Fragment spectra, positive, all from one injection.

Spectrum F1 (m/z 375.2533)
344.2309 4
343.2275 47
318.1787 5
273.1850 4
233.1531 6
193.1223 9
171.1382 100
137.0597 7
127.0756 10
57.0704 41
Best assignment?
Peaks explained: 343.2275 C22H31O3+, 171.1382 C10H19O2+, 57.0704 C4H9+. Ion formula probably C23H35O4+. RT = 5.5 min

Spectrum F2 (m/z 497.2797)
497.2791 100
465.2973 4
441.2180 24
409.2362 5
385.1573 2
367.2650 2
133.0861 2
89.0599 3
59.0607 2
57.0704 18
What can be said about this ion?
Ion formula probably C24H41N4O5S+. This scan alone may not settle the call. RT = 5.5 min.
Chance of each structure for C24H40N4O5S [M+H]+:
  Cc1c(C)c(S(=O)(=O)NC(N)=NCCCC(N)C(=O)OC(C)(C)C)c(C)c2c1OC(C)(C)CC2 0.36
  not listed 0.64

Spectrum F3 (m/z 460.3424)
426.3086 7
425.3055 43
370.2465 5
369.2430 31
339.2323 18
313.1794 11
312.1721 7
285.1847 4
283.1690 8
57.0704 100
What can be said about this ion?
Fragments: 425.3055 C28H41O3+, 57.0704 C4H9+. C28H46NO4+; most likely C28H42O4 as [M+NH4]+. No structure assigned. RT = 5.5 min

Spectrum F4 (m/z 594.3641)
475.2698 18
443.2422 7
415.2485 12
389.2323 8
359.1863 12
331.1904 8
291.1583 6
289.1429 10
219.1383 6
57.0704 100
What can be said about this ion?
C32H52NO9+; most likely C32H48O9 as [M+NH4]+. No structure assigned. This scan alone may not settle the call. RT = 5.5 min

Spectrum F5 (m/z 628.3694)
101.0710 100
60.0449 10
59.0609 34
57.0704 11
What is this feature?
Ion formula probably C32H54NO11+. This scan alone may not settle the call. Much of the strong signal is not assigned to this ion. RT = 5.5 min

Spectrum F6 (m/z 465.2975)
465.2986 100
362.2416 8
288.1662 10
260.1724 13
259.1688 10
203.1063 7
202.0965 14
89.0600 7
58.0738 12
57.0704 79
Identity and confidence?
C28H42NaO4+; most likely C28H42O4 as [M+Na]+. No structure assigned. Another ion of the same compound would help confirm this. RT = 5.6 min

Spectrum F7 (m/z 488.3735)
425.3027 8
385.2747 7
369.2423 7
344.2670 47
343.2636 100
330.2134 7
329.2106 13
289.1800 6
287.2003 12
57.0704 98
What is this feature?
Fragments: 343.2636 C23H35O2+, 329.2106 C21H29O3+, 287.2003 C19H27O2+, 57.0704 C4H9+. C30H50NO4+; most likely C30H46O4 as [M+NH4]+. No structure assigned. RT = 5.6 min

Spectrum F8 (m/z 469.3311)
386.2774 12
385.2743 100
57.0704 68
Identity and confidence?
Fragment formulas: 385.2743 C25H37O3+, 57.0704 C4H9+. C30H45O4+; most likely C30H44O4 as [M+H]+. No structure assigned. RT = 5.6 min

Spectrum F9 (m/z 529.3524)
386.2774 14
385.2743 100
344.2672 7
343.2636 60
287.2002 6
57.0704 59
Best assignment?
C32H49O6+; most likely C32H48O6 as [M+H]+. No structure assigned. Another ion of the same compound would help confirm this. RT = 5.6 min

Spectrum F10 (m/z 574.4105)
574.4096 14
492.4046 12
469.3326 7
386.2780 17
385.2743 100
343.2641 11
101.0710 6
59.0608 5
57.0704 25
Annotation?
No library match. No formula scored well. Small ions: 101.0710 C4H9N2O+, 57.0704 C4H9+. RT = 5.6 min

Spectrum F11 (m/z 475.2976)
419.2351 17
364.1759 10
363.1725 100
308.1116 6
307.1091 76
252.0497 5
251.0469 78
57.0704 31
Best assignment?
Fragments: 363.1725 C20H28O4P+, 307.1091 C16H20O4P+, 251.0469 C12H12O4P+, 57.0704 C4H9+. C28H44O4P+; most likely C28H43O4P as [M+H]+. No structure assigned. RT = 5.6 min.
Chance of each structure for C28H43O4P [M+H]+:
  bis(2,4-ditert-butylphenyl) hydrogen phosphate, CC(C)(C)c1ccc(OP(=O)(O)Oc2ccc(C(C)(C)C)cc2C(C)(C)C)c(C(C)(C)C)c1 0.30
  bis(2,6-ditert-butylphenyl) hydrogen phosphate, CC(C)(C)c1cccc(C(C)(C)C)c1OP(=O)(O)Oc1c(C(C)(C)C)cccc1C(C)(C)C 0.07
  CC(C)(C)CC(C)(C)c1ccc(OP(=O)(O)Oc2ccc(C(C)(C)CC(C)(C)C)cc2)cc1 0.04
  bis(3,5-ditert-butylphenyl) hydrogen phosphate, CC(C)(C)c1cc(OP(=O)(O)Oc2cc(C(C)(C)C)cc(C(C)(C)C)c2)cc(C(C)(C)C)c1 0.03
  not listed 0.56

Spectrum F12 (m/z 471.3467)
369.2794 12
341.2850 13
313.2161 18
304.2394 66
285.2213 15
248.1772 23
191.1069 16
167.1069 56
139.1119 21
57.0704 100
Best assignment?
Assigned ions: 313.2161 C21H29O2+, 285.2213 C20H29O+, 191.1069 C12H15O2+, 167.1069 C10H15O2+, 139.1119 C9H15O+, 57.0704 C4H9+. C30H47O4+; most likely C30H46O4 as [M+H]+. No structure assigned. RT = 5.6 min

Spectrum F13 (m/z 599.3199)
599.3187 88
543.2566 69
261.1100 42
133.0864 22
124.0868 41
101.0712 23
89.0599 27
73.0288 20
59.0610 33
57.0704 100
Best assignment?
Ion formula probably C32H48NaO9+. Another ion of the same compound would help confirm this. RT = 5.6 min

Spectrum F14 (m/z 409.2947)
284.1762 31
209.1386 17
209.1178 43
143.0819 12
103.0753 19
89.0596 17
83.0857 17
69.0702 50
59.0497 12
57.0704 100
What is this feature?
Main product ions: 69.0702 C5H9+, 57.0704 C4H9+. Ion formula probably C24H41O5+. RT = 5.6 min

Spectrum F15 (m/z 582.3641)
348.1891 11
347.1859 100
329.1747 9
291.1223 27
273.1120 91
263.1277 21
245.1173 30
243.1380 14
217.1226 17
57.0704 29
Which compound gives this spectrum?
C31H52NO9+; most likely C31H48O9 as [M+NH4]+. No structure assigned. Another ion of the same compound would help confirm this. RT = 5.6 min

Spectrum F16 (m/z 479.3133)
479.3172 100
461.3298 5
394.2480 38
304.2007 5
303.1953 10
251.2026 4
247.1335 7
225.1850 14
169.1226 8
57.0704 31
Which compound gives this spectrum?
Ion formula probably C29H44NaO4+. Likely class: Steroids and steroid derivatives. This scan alone may not settle the call. RT = 5.6 min

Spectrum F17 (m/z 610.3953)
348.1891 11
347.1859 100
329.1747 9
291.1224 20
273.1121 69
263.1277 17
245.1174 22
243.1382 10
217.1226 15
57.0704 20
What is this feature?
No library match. Formula candidates: C33H56NO9+ 0.32. Small ions: 57.0704 C4H9+. RT = 5.6 min

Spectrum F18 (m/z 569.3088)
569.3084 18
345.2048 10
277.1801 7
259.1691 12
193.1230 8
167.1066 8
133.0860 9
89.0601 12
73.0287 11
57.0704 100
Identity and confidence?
Ion formula probably C31H46NaO8+. Another ion of the same compound would help confirm this. RT = 5.7 min

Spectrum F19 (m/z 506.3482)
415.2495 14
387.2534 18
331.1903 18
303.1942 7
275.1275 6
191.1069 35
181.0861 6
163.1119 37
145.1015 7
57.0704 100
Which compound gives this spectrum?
Fragment formulas: 191.1069 C12H15O2+, 163.1119 C11H15O+, 57.0704 C4H9+. C29H48NO6+; most likely C29H44O6 as [M+NH4]+. No structure assigned. RT = 5.7 min

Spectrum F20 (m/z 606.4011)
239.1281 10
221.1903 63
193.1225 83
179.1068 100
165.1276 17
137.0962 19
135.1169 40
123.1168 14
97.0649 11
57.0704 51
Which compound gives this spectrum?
Ion formula probably C34H56NO8+. RT = 5.7 min

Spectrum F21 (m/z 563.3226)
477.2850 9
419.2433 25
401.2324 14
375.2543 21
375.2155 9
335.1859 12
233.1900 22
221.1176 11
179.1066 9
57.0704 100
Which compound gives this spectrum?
Assigned ions: 419.2433 C24H35O6+, 401.2324 C24H33O5+, 375.2543 C23H35O4+, 335.1859 C19H27O5+, 233.1900 C16H25O+, 57.0704 C4H9+. Ion formula probably C31H47O9+. RT = 5.7 min

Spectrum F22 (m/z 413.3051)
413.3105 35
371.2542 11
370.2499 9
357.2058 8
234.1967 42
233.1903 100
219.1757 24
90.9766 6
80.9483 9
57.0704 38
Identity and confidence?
Ion formula probably C27H41O3+. This scan alone may not settle the call. RT = 5.7 min.
Chance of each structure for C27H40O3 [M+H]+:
  CC(C)CCCC(C)C1CCC2C3C4OCC5(CCC(=O)C=C5C4=O)C3CCC12C 0.10
  CC(C)CCCC(C)C1CCC2C3CC(=O)C4C(=O)C=CC(=O)C4(C)C3CCC12C 0.05
  not listed 0.85

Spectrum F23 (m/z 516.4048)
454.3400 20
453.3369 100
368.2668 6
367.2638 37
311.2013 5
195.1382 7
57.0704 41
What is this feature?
Fragment formulas: 453.3369 C30H45O3+, 57.0704 C4H9+. C32H54NO4+; most likely C32H50O4 as [M+NH4]+. No structure assigned. RT = 5.7 min

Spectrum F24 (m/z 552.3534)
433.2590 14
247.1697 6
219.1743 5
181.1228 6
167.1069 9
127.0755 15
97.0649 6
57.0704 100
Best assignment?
Peaks explained: 127.0755 C7H11O2+, 57.0704 C4H9+. Ion formula probably C30H50NO8+. RT = 5.8 min

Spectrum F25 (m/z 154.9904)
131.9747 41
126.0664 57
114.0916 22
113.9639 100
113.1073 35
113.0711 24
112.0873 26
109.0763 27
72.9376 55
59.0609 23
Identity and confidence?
Probably not a sample metabolite as such: iron adduct ion, FeC4H7N2O+. RT = 5.8 min

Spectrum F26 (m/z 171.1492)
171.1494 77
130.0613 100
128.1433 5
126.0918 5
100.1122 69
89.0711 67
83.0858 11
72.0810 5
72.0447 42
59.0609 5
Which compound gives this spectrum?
C9H19N2O+; most likely C9H18N2O as [M+H]+. No structure assigned. RT = 5.8 min

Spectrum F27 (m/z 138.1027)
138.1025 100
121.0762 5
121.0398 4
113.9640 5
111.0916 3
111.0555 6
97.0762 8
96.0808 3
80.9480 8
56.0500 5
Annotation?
Peaks explained: 121.0762 C7H9N2+, 97.0762 C5H9N2+. Ion formula probably C7H12N3+. RT = 5.8 min

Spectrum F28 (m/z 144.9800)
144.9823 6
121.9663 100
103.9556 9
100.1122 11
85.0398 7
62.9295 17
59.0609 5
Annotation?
Reads as inorganic or metal-containing ion. This scan alone may not settle the call. RT = 5.8 min

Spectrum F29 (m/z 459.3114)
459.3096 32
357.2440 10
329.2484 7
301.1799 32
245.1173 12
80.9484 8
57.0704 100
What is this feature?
Ion formula probably C28H43O5+. RT = 5.8 min

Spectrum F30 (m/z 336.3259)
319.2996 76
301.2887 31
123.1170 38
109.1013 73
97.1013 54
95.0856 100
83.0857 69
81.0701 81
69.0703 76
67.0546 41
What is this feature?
Assigned ions: 319.2996 C22H39O+, 95.0856 C7H11+, 81.0701 C6H9+, 69.0703 C5H9+. Tentatively the lipid FA 22:2 amide (C22H41NO, [M+H]+). RT = 5.8 min

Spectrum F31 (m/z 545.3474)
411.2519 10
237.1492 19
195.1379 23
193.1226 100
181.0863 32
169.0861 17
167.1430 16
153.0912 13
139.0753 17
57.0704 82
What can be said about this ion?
Peaks explained: 237.1492 C14H21O3+, 195.1379 C12H19O2+, 193.1226 C12H17O2+, 181.0863 C10H13O3+, 169.0861 C9H13O3+, 57.0704 C4H9+. Ion formula probably C32H49O7+. RT = 5.8 min

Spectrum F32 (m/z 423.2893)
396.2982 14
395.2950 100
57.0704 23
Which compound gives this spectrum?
Fragments: 395.2950 C27H39O2+, 57.0704 C4H9+. Ion formula probably C28H39O3+. RT = 5.8 min

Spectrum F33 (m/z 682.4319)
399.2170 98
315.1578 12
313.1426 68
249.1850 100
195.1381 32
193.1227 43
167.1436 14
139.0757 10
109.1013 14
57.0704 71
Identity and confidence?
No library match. Formula candidates: C40H60NO8+ 0.19. Small ions: 109.1013 C8H13+, 57.0704 C4H9+. RT = 5.8 min

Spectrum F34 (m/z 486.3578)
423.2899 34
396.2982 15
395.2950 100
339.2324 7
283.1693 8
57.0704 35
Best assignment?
Assigned ions: 423.2899 C28H39O3+, 395.2950 C27H39O2+, 283.1693 C19H23O2+, 57.0704 C4H9+. C30H48NO4+; most likely C30H44O4 as [M+NH4]+. No structure assigned. RT = 5.8 min

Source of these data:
Source given for the study: environmental samples
Acquired on: Q Exactive
Preparation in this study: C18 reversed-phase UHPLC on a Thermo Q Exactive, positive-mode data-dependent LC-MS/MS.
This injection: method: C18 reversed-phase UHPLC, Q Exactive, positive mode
Title: EMP 500 Metabolomics
